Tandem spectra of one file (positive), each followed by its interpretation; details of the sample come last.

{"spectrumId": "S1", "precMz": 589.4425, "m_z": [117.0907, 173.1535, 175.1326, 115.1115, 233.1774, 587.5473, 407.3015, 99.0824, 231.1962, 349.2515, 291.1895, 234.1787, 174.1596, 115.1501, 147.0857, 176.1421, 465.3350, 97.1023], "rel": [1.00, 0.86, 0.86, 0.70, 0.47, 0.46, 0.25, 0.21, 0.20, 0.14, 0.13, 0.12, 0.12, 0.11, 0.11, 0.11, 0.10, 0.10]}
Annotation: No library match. No confident formula. Small ions: 115.1501 C8H19+, 99.0824 C6H11O+, 97.1023 C7H13+. Observed at 8.9 min.

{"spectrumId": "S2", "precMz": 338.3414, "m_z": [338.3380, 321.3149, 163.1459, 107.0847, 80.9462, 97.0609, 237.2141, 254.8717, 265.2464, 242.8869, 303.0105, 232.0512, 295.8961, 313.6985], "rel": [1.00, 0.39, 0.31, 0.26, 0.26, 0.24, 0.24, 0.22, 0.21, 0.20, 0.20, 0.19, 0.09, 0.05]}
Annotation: Tentative composition C22H44NO+. Observed at 8.9 min.

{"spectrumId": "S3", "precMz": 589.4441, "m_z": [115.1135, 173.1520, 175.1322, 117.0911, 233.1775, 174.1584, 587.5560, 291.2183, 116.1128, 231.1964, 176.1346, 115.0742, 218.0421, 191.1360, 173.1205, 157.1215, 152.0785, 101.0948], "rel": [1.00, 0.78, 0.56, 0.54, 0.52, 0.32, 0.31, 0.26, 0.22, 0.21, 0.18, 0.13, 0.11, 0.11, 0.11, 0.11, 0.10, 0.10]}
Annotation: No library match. No confident formula. Small ions: 174.1584 C8H20N3O+, 115.1135 C7H15O+. Observed at 8.9 min.

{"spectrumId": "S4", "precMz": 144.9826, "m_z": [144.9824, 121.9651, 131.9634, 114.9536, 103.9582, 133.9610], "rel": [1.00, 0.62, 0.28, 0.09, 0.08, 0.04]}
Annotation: Tentative composition C5H2N2NaS+. This scan alone may not settle the call. Observed at 8.6 min.

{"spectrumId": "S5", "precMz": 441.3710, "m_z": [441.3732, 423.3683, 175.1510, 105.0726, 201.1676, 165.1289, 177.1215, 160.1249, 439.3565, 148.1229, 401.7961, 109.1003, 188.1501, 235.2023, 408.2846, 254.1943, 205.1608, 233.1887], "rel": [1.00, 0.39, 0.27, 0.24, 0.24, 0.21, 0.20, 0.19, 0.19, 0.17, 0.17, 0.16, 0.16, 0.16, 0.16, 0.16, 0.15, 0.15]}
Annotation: Tentative composition C30H49O2+. Some main peaks are unassigned, so the spectrum may be mixed. Observed at 7.9 min.

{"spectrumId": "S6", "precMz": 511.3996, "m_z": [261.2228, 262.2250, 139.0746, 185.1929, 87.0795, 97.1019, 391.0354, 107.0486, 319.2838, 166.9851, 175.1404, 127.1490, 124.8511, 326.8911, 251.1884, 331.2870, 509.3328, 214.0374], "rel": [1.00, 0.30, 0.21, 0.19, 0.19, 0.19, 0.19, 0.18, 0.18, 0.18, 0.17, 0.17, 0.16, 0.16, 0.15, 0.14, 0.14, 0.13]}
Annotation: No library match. No confident formula. Small ions: 127.1490 C9H19+, 97.1019 C7H13+. Observed at 8.0 min.

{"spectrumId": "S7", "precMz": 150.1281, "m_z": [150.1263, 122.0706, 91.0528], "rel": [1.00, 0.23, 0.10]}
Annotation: Tentative composition C10H16N+. This scan alone may not settle the call. Observed at 8.8 min.

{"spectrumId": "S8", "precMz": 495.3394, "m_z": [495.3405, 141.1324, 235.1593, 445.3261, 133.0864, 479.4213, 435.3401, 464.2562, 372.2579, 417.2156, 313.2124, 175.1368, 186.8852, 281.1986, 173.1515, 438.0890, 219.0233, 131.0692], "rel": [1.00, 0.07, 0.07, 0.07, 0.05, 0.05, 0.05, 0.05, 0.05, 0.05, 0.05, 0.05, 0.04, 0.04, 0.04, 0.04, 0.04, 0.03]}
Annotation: Tentative composition C30H48NaO4+. This ion alone may not settle the call. Observed at 8.1 min.

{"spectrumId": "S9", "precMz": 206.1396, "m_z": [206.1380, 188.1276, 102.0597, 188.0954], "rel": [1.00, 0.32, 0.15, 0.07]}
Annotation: Ion C9H20NO4+, likely [M+H]+ of C9H19NO4; structure open. Observed at 8.3 min.
Structure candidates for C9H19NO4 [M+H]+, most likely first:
  Dexpanthenol, CC(C)(CO)C(O)C(=O)NCCCO 0.38
  none of these 0.62
Peak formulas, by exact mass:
  188.1276: C9H18NO3+ (H2O lost)
  206.1380: precursor

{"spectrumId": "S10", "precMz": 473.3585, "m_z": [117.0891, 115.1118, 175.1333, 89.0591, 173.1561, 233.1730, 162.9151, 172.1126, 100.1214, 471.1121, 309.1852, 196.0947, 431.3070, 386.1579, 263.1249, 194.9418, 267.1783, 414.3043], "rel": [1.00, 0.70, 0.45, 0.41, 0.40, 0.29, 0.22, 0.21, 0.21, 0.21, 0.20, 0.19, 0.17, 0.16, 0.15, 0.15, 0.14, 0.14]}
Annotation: Tentative composition C30H49O4+. This scan alone may not settle the call. Some main peaks are unassigned, so the spectrum may be mixed. Observed at 8.1 min.

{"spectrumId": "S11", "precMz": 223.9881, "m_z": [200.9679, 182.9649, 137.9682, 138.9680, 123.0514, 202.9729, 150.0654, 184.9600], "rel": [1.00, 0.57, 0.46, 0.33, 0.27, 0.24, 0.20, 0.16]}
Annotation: Reads as inorganic or metal-containing ion. This scan alone may not settle the call. Observed at 8.7 min.

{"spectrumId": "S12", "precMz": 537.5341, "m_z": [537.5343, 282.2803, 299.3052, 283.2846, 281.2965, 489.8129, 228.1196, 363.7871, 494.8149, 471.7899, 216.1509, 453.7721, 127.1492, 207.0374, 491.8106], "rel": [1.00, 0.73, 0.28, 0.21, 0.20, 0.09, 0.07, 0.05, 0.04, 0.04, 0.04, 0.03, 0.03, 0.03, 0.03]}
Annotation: [M+H]+ of C34H68N2O2; a weak lead is N-[2-(hexadecanoylamino)ethyl]hexadecanamide, CCCCCCCCCCCCCCCC(=O)NCCNC(=O)CCCCCCCCCCCCCCC or something close to it. Class: Fatty Acyls. Observed at 8.8 min.
Structure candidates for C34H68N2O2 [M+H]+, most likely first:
  N-[2-(hexadecanoylamino)ethyl]hexadecanamide, CCCCCCCCCCCCCCCC(=O)NCCNC(=O)CCCCCCCCCCCCCCC 0.63
  none of these 0.37
Peak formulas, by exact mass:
  127.1492: C9H19+
  281.2965: C18H37N2+
  282.2803: C18H36NO+
  299.3052: C18H39N2O+
  537.5343: precursor

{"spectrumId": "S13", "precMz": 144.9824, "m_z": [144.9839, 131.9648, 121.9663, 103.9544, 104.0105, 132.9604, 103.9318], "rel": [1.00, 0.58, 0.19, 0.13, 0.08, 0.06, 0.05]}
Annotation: Tentative composition C5H2N2NaS+. This scan alone may not settle the call. Observed at 8.6 min.

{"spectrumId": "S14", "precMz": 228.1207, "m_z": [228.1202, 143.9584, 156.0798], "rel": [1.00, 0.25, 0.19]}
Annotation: The ion is C9H19NNaO4+. This ion alone may not settle the call. Observed at 8.8 min.

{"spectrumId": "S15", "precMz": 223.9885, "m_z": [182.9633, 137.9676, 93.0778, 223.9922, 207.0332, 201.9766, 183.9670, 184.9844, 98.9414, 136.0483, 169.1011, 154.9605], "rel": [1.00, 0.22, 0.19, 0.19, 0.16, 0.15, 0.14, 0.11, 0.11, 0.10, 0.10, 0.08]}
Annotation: Reads as inorganic or metal-containing ion. This scan alone may not settle the call. Observed at 8.6 min.

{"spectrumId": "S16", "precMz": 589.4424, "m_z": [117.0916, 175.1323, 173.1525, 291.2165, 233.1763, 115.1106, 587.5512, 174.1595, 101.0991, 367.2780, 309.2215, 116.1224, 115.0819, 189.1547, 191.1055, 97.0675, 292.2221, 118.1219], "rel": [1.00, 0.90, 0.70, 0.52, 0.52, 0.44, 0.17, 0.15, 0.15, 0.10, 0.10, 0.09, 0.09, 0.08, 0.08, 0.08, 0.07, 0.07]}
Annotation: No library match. Formula candidates: C31H61N2O8+, score 0.08. Small ions: 174.1595 C8H20N3O+, 118.1219 C6H16NO+. Observed at 8.9 min.

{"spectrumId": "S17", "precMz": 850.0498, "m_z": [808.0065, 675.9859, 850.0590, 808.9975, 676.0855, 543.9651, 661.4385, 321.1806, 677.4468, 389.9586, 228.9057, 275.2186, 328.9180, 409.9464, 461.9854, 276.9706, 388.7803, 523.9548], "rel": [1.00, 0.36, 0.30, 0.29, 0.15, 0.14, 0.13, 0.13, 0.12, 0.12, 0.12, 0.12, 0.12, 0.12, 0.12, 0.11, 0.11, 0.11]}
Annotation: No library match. No confident formula. Neutral losses: C3H6 to 808.0065. Observed at 8.7 min.

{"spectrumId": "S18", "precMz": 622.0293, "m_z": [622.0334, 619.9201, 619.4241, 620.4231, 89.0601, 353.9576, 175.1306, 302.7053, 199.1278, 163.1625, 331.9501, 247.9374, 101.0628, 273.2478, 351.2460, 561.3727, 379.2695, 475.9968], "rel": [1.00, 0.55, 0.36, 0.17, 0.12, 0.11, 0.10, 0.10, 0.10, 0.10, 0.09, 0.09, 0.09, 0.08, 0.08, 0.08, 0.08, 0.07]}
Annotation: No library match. No confident formula. Small ions: 89.0601 C4H9O2+. Observed at 7.9 min.

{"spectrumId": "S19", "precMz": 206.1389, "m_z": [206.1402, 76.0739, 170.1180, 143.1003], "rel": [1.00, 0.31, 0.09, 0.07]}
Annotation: Likely Dexpanthenol, CC(C)(CO)C(O)C(=O)NCCCO or a close isomer (C9H19NO4, [M+H]+). Observed at 7.9 min.
Structure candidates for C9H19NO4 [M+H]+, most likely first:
  Dexpanthenol, CC(C)(CO)C(O)C(=O)NCCCO 0.30
  2,4-dihydroxy-N-(3-hydroxypropyl)-2,3-dimethylbutanamide, CC(CO)C(C)(O)C(=O)NCCCO 0.05
  none of these 0.65
Peak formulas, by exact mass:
  76.0739: C3H10NO+ (C6H10O3 lost)
  170.1180: C9H16NO2+ (2 H2O lost)
  206.1402: precursor

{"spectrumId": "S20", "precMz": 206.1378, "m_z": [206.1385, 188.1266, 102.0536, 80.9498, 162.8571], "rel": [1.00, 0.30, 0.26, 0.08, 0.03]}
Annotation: [M+H]+ of C9H19NO4; a weak lead is Dexpanthenol, CC(C)(CO)C(O)C(=O)NCCCO or something close to it. Observed at 7.8 min.
Structure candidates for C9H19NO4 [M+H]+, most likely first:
  Dexpanthenol, CC(C)(CO)C(O)C(=O)NCCCO 0.43
  none of these 0.57
Peak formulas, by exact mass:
  102.0536: C4H8NO2+ (C5H12O2 lost)
  188.1266: C9H18NO3+ (H2O lost)
  206.1385: precursor

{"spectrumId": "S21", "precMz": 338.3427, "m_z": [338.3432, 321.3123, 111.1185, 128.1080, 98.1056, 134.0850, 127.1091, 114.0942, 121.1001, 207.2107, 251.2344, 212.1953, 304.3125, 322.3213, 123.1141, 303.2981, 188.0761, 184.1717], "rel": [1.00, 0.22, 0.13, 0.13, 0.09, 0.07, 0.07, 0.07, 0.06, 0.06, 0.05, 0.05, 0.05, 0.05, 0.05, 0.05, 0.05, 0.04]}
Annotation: Tentatively the lipid FA 22:1 amide (C22H43NO, [M+H]+). Observed at 8.3 min.
Peak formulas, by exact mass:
  111.1185: C8H15+
  121.1001: C9H13+
  128.1080: C7H14NO+
  184.1717: C11H22NO+ (C11H22 lost)
  207.2107: C15H27+ (C7H17NO lost)
  251.2344: C17H31O+ (C5H13N lost)
  321.3123: C22H41O+ (NH3 lost)
  338.3432: precursor

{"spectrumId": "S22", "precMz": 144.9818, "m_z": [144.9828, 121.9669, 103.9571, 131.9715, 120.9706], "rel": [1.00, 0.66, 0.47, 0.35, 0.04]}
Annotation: Tentative composition C5H2N2NaS+. This scan alone may not settle the call. Some main peaks are unassigned, so the spectrum may be mixed. Observed at 7.9 min.

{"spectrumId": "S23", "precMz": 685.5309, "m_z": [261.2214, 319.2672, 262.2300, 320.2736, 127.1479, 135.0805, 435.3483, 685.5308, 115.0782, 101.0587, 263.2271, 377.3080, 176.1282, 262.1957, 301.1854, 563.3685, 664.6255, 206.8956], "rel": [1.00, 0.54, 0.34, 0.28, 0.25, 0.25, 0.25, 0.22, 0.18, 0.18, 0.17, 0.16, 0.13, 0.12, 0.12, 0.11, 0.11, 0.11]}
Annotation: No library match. No confident formula. Small ions: 127.1479 C9H19+. Observed at 8.5 min.

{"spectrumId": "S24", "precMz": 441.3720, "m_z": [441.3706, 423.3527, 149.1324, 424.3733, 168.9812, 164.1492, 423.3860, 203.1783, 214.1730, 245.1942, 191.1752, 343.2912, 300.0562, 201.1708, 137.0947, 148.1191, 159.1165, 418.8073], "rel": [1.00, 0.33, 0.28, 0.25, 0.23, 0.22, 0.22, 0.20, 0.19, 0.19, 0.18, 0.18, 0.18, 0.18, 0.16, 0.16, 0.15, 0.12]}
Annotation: Tentative composition C30H49O2+. This scan alone may not settle the call. Some main peaks are unassigned, so the spectrum may be mixed. Observed at 8.0 min.

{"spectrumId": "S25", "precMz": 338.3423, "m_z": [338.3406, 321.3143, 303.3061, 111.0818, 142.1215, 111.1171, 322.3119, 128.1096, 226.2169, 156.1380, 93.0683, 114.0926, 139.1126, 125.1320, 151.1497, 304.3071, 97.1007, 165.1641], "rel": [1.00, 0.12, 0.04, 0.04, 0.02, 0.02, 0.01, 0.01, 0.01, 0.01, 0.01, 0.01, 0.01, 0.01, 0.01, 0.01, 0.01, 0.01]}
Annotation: Tentatively the lipid FA 22:1 amide (C22H43NO, [M+H]+). Observed at 8.4 min.
Peak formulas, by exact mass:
  93.0683: C7H9+
  97.1007: C7H13+
  111.0818: C7H11O+
  111.1171: C8H15+
  114.0926: C6H12NO+
  125.1320: C9H17+
  139.1126: C9H15O+ (C13H29N lost)
  142.1215: C8H16NO+ (C14H28 lost)
  151.1497: C11H19+ (C11H25NO lost)
  156.1380: C9H18NO+ (C13H26 lost)
  165.1641: C12H21+ (C10H23NO lost)
  226.2169: C14H28NO+ (C8H16 lost)
  303.3061: C22H39+ (H2O + NH3 lost)
  321.3143: C22H41O+ (NH3 lost)
  322.3119: C21H40NO+ (CH4 lost)
  338.3406: precursor

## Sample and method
Sample origin: Homo sapiens
MS platform: maXis
Preparation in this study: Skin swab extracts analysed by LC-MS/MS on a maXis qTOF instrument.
Sample metadata: material: skin swab extract
Study: skin swabs
MassIVE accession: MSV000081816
